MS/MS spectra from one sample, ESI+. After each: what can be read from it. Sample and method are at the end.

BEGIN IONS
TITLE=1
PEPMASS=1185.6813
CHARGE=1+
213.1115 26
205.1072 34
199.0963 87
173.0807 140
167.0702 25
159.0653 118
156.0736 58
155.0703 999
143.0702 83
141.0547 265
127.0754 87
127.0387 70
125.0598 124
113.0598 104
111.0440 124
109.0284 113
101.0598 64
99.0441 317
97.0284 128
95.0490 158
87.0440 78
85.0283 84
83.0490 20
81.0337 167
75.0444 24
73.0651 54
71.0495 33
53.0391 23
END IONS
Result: [M+Na]+ of C52H106O27; best candidate, uncertain: OCCOCCOCCOCCOCCOCCOCCOCCOCCOCCOCCOCCOCCOCCOCCOCCOCCOCCOCCOCCOCCOCCOCCOCCOCCOCCO. Another ion of the same compound would help confirm this. RT = 3.8 min.
Peaks:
  73.0651 C4H9O+
  81.0337 C5H5O+
  85.0283 C4H5O2+
  87.0440 C4H7O2+
  95.0490 C6H7O+
  97.0284 C5H5O2+
  99.0441 C5H7O2+
  101.0598 C5H9O2+
  109.0284 C6H5O2+
  111.0440 C6H7O2+
  113.0598 C6H9O2+
  125.0598 C7H9O2+
  127.0387 C6H7O3+
  127.0754 C7H11O2+
  141.0547 C7H9O3+
  143.0702 C7H11O3+
  155.0703 C8H11O3+
  159.0653 C7H11O4+
  173.0807 C8H13O4+
  199.0963 C10H15O4+

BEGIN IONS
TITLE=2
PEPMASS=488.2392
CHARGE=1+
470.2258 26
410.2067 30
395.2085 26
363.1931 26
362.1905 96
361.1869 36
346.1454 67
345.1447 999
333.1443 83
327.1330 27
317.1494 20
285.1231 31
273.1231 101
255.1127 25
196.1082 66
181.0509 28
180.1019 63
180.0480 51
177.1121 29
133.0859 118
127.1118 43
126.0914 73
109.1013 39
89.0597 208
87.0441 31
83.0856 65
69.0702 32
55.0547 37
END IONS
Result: Ranked ion formulas (unconfirmed): C25H34N3O7+ 0.43. Fragments with one fitting formula: 126.0914 C7H12NO+, 89.0597 C4H9O2+, 83.0856 C6H11+. Commonly read as 89.0597 (polyethylene glycol unit), though other structures fit. RT = 3.7 min

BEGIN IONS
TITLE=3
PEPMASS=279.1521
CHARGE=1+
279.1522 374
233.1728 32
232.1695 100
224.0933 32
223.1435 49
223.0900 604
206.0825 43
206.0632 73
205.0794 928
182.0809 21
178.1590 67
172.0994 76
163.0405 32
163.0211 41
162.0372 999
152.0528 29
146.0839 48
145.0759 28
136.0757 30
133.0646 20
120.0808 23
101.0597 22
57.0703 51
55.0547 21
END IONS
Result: Ion formula probably C15H23N2OS+. RT = 3.6 min.
Peaks:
  57.0703 C4H9+
  162.0372 C9H8NS+
  163.0211 C9H7OS+
  178.1590 C12H20N+
  205.0794 C11H13N2S+ (C4H10O lost)
  206.0632 C11H12NOS+ (C4H11N lost)
  223.0900 C11H15N2OS+ (C4H8 lost)
  232.1695 C15H22NO+ (HNS lost)
  279.1522 precursor

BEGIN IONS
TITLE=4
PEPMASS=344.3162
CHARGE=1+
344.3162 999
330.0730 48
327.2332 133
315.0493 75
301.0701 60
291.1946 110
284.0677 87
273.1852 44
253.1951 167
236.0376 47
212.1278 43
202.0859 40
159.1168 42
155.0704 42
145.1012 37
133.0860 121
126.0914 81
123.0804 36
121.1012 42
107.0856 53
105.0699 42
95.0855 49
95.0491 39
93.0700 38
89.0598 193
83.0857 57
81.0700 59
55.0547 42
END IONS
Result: Ion formula probably C20H42NO3+. RT = 3.9 min.
Peaks:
  55.0547 C4H7+
  81.0700 C6H9+
  83.0857 C6H11+
  93.0700 C7H9+
  95.0491 C6H7O+
  95.0855 C7H11+
  105.0699 C8H9+
  107.0856 C8H11+
  121.1012 C9H13+
  123.0804 C8H11O+
  126.0914 C7H12NO+
  145.1012 C11H13+
  159.1168 C12H15+
  344.3162 precursor

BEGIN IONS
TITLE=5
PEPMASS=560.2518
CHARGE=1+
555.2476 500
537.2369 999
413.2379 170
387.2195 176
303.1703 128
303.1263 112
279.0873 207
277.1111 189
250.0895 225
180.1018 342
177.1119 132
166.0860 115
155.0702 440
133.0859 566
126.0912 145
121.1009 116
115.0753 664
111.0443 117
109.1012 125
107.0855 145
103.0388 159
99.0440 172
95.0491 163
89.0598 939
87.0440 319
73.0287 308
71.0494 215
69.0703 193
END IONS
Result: Fragments with one fitting formula: 121.1009 C9H13+, 111.0443 C6H7O2+, 109.1012 C8H13+, 107.0855 C8H11+, 103.0388 C4H7O3+, 89.0598 C4H9O2+, 87.0440 C4H7O2+, 73.0287 C3H5O2+, 71.0494 C4H7O+, 69.0703 C5H9+. Commonly read as 89.0598 (polyethylene glycol unit), though other structures fit. RT = 3.9 min

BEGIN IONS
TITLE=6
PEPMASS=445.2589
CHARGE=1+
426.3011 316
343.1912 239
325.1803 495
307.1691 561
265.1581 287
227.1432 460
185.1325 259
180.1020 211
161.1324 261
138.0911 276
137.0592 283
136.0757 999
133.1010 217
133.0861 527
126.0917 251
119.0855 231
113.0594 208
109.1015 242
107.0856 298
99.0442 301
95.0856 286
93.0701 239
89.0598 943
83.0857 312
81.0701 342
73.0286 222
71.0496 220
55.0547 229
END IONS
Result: Fragments with one fitting formula: 161.1324 C12H17+, 136.0757 C8H10NO+, 133.1010 C10H13+, 133.0861 C6H13O3+, 126.0917 C7H12NO+, 119.0855 C9H11+, 109.1015 C8H13+, 107.0856 C8H11+, 99.0442 C5H7O2+, 95.0856 C7H11+, 93.0701 C7H9+, 89.0598 C4H9O2+, 83.0857 C6H11+, 81.0701 C6H9+, 73.0286 C3H5O2+, 71.0496 C4H7O+, 55.0547 C4H7+. Commonly read as 136.0757 (tyrosine immonium), 133.0861 (polyethylene glycol unit), 89.0598 (polyethylene glycol unit), though other structures fit. RT = 3.8 min

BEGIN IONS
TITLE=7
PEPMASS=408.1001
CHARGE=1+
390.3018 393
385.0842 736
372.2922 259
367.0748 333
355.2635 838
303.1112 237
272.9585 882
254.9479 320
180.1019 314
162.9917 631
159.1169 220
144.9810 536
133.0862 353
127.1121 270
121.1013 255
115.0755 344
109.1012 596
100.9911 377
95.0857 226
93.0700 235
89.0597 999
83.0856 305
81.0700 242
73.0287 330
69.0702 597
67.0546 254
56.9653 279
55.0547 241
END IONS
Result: Fragments with one fitting formula: 159.1169 C12H15+, 133.0862 C6H13O3+, 127.1121 C8H15O+, 121.1013 C9H13+, 115.0755 C6H11O2+, 109.1012 C8H13+, 95.0857 C7H11+, 93.0700 C7H9+, 89.0597 C4H9O2+, 83.0856 C6H11+, 81.0700 C6H9+, 73.0287 C3H5O2+, 69.0702 C5H9+, 67.0546 C5H7+, 55.0547 C4H7+. Commonly read as 133.0862 (polyethylene glycol unit), 89.0597 (polyethylene glycol unit), though other structures fit. RT = 3.7 min

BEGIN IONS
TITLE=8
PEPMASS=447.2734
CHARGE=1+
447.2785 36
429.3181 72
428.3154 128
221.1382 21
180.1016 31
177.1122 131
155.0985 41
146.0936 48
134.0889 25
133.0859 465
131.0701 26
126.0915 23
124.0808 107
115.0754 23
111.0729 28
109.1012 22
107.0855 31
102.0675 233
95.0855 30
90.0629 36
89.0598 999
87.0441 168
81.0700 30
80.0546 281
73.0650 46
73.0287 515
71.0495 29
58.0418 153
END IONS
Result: Ion formula probably C24H40NaO6+. A better scan would help confirm this. RT = 3.9 min.
Peaks:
  73.0287 C3H5O2+
  73.0650 C4H9O+
  87.0441 C4H7O2+

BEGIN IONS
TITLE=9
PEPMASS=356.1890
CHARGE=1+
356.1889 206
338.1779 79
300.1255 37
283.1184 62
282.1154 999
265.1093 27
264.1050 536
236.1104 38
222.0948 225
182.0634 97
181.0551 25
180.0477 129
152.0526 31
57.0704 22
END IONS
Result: Likely formula C18H29NO4S ([M+H]+, ion C18H30NO4S+). RT = 3.5 min.
Peaks:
  180.0477 C9H10NOS+
  182.0634 C9H12NOS+
  222.0948 C12H16NOS+
  282.1154 C14H20NO3S+ (C4H10O lost)
  338.1779 C18H28NO3S+ (H2O lost)
  356.1889 precursor

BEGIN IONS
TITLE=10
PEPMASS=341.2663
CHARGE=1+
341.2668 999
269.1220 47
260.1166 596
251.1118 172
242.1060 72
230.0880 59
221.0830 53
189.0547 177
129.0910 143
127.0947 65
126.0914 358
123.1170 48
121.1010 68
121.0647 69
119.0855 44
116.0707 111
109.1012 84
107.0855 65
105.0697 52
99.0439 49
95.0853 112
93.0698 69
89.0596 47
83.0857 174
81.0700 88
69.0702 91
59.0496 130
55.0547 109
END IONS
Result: Fragments with one fitting formula: 123.1170 C9H15+, 121.1010 C9H13+, 119.0855 C9H11+, 116.0707 C5H10NO2+, 109.1012 C8H13+, 107.0855 C8H11+, 105.0697 C8H9+, 95.0853 C7H11+, 93.0698 C7H9+, 89.0596 C4H9O2+, 83.0857 C6H11+, 81.0700 C6H9+, 69.0702 C5H9+, 59.0496 C3H7O+, 55.0547 C4H7+. RT = 3.8 min

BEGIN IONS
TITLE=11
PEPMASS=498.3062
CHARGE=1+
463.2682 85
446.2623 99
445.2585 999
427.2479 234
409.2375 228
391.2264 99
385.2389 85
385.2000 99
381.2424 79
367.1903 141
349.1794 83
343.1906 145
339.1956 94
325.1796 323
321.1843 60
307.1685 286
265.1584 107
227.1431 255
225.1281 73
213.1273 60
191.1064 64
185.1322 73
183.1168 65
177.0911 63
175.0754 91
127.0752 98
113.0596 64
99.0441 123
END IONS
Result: Likely formula C26H40O8 ([M+NH4]+, ion C26H44NO8+). RT = 3.8 min.
Peaks:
  99.0441 C5H7O2+
  113.0596 C6H9O2+
  127.0752 C7H11O2+
  175.0754 C11H11O2+
  177.0911 C11H13O2+
  183.1168 C14H15+
  185.1322 C14H17+
  191.1064 C12H15O2+
  213.1273 C15H17O+
  225.1281 C16H17O+
  227.1431 C16H19O+
  265.1584 C19H21O+
  367.1903 C23H27O4+
  381.2424 C25H33O3+
  385.2000 C23H29O5+
  385.2389 C24H33O4+
  409.2375 C26H33O4+ (H11NO4 lost)
  427.2479 C26H35O5+ (H9NO3 lost)
  445.2585 C26H37O6+ (2 H2O + NH3 lost)
  463.2682 C26H39O7+ (H2O + NH3 lost)

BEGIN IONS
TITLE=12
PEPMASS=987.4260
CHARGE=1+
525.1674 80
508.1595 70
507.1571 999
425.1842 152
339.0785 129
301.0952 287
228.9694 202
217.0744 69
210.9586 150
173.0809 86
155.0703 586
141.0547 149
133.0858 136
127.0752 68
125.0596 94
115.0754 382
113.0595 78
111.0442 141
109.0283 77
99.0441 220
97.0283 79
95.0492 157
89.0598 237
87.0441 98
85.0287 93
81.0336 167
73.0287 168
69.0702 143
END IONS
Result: Fragments with one fitting formula: 141.0547 C7H9O3+, 115.0754 C6H11O2+, 111.0442 C6H7O2+, 99.0441 C5H7O2+, 95.0492 C6H7O+, 89.0598 C4H9O2+, 87.0441 C4H7O2+, 85.0287 C4H5O2+, 81.0336 C5H5O+, 73.0287 C3H5O2+, 69.0702 C5H9+. Commonly read as 89.0598 (polyethylene glycol unit), though other structures fit. RT = 3.9 min

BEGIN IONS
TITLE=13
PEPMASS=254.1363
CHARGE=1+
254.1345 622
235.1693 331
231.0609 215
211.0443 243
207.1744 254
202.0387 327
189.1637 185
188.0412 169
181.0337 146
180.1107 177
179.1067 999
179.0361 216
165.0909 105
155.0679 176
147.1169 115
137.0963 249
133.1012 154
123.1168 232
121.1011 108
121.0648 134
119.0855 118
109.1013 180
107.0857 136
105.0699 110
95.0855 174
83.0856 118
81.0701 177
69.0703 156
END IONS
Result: Fragments with one fitting formula: 123.1168 C9H15+, 109.1013 C8H13+, 95.0855 C7H11+, 83.0856 C6H11+, 81.0701 C6H9+, 69.0703 C5H9+. RT = 3.6 min

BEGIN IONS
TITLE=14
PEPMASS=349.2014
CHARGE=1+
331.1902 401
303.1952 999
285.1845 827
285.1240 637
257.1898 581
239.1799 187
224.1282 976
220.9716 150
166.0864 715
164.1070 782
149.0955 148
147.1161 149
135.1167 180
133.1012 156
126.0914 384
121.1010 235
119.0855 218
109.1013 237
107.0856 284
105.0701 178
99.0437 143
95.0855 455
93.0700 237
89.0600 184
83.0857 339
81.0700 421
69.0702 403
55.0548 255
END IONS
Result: Likely formula C20H28O5 ([M+H]+, ion C20H29O5+). A better scan would help confirm this. RT = 3.9 min.
Peaks:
  55.0548 C4H7+
  69.0702 C5H9+
  81.0700 C6H9+
  83.0857 C6H11+
  93.0700 C7H9+
  95.0855 C7H11+
  99.0437 C5H7O2+
  105.0701 C8H9+
  107.0856 C8H11+
  109.1013 C8H13+
  119.0855 C9H11+
  121.1010 C9H13+
  133.1012 C10H13+
  135.1167 C10H15+
  147.1161 C11H15+
  149.0955 C10H13O+
  239.1799 C18H23+
  257.1898 C18H25O+ (C2H4O4 lost)
  285.1845 C19H25O2+ (CH2O2 + H2O lost)
  303.1952 C19H27O3+ (CH2O2 lost)
  331.1902 C20H27O4+ (H2O lost)

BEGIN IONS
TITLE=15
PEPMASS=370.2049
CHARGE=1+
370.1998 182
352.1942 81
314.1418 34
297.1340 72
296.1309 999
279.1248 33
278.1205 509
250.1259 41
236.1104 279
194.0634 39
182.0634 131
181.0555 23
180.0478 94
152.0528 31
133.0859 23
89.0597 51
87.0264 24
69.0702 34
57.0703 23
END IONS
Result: Ion formula probably C19H32NO4S+. RT = 3.9 min.
Peaks:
  180.0478 C9H10NOS+
  182.0634 C9H12NOS+
  236.1104 C13H18NOS+
  250.1259 C14H20NOS+
  296.1309 C15H22NO3S+ (C4H10O lost)
  352.1942 C19H30NO3S+ (H2O lost)

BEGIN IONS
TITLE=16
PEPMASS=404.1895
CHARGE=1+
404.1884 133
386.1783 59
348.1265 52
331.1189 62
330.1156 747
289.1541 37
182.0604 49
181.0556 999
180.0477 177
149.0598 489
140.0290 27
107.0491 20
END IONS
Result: Ranked ion formulas (unconfirmed): C22H30NO4S+ 0.58. The first would be C22H29NO4S as [M+H]+. Under C22H30NO4S+: assigned ions: 386.1783 C22H28NO3S+, 348.1265 C18H22NO4S+, 330.1156 C18H20NO3S+, 180.0477 C9H10NOS+, 149.0598 C9H9O2+. RT = 3.6 min

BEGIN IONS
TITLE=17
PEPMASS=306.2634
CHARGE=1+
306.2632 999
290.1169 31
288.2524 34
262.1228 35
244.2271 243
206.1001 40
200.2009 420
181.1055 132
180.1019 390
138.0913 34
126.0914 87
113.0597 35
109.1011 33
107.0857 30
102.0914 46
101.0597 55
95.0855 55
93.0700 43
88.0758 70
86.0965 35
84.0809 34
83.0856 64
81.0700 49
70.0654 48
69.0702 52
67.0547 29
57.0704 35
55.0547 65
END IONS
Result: Ion formula probably C16H36NO4+. RT = 3.8 min.
Peaks:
  55.0547 C4H7+
  57.0704 C4H9+
  67.0547 C5H7+
  69.0702 C5H9+
  70.0654 C4H8N+
  81.0700 C6H9+
  83.0856 C6H11+
  84.0809 C5H10N+
  86.0965 C5H12N+
  88.0758 C4H10NO+
  93.0700 C7H9+
  95.0855 C7H11+
  101.0597 C5H9O2+
  102.0914 C5H12NO+
  107.0857 C8H11+
  109.1011 C8H13+
  113.0597 C6H9O2+
  126.0914 C7H12NO+
  138.0913 C8H12NO+
  200.2009 C12H26NO+
  244.2271 C14H30NO2+ (C2H6O2 lost)
  288.2524 C16H34NO3+ (H2O lost)
  306.2632 precursor

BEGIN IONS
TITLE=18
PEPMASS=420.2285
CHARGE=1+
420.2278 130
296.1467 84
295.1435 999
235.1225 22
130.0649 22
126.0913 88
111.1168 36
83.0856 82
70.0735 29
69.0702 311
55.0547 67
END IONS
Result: Ion formula probably C25H30N3O3+. RT = 3.9 min.
Peaks:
  55.0547 C4H7+
  69.0702 C5H9+
  83.0856 C6H11+
  126.0913 C7H12NO+
  295.1435 C18H19N2O2+
  420.2278 precursor

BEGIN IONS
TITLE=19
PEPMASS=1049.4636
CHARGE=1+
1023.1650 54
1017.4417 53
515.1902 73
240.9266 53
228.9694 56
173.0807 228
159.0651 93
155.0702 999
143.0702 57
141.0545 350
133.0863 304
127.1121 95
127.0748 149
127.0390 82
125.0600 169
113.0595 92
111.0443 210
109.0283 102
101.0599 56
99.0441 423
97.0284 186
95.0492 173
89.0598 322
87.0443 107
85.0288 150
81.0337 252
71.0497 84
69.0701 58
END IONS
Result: Fragments with one fitting formula: 133.0863 C6H13O3+, 127.1121 C8H15O+, 127.0390 C6H7O3+, 125.0600 C7H9O2+, 111.0443 C6H7O2+, 101.0599 C5H9O2+, 97.0284 C5H5O2+, 95.0492 C6H7O+, 89.0598 C4H9O2+, 87.0443 C4H7O2+, 85.0288 C4H5O2+, 81.0337 C5H5O+, 71.0497 C4H7O+, 69.0701 C5H9+. Commonly read as 133.0863 (polyethylene glycol unit), 89.0598 (polyethylene glycol unit), though other structures fit. RT = 3.6 min

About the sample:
Species: Homo sapiens
Instrument: Q Exactive
Study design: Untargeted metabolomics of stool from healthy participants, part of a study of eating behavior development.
Extract: ethanol-water (9:1)
Material: stool
Clinical group: healthy
Method: C18 RP-UHPLC, Q Exactive, positive mode
Data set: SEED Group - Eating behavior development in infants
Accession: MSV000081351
